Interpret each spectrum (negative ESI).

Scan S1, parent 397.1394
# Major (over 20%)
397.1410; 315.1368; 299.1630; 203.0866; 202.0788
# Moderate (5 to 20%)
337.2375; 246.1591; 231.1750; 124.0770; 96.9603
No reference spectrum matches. No formula scored well. Mass differences fit H3PO4 to 299.1630. Fragments with one fitting formula: 124.0770 C7H10NO-. It comes off at 77 s. CE 33.

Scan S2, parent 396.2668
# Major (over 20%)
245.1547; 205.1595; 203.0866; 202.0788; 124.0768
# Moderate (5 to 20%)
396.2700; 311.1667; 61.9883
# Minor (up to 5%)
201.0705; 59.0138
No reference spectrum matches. Ranked ion formulas (unconfirmed): C22H39NO3P- (score 0.21, explains 80%). Fragments with one fitting formula: 124.0768 C7H10NO-. The spectrum may be mixed. It comes off at 77 s. CE 33.

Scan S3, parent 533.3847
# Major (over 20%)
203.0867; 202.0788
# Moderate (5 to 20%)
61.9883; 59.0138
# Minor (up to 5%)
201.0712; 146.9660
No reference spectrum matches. Ranked ion formulas (unconfirmed): C32H53O6- (score 0.90, explains 63%). Top candidate: [M-H]- of C32H54O6. Fragments with one fitting formula: 59.0138 C2H3O2-. It comes off at 77 s. CE 33.

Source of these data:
MS platform: Thermo Orbitrap Exploris 120
Preparation in this study: 25 mg colon homogenized in cold 80% methanol, dried, reconstituted; HILIC (BEH Amide) LC on Orbitrap Exploris 120, negative ESI, m/z 70-1050; pooled QC injected every 10 runs.
Sample metadata: run type: pooled QC; chromatography: HILIC; ACQUITY UPLC BEH Amide (150 x 2.1 mm, 1.7 μm); material: Colon
Title: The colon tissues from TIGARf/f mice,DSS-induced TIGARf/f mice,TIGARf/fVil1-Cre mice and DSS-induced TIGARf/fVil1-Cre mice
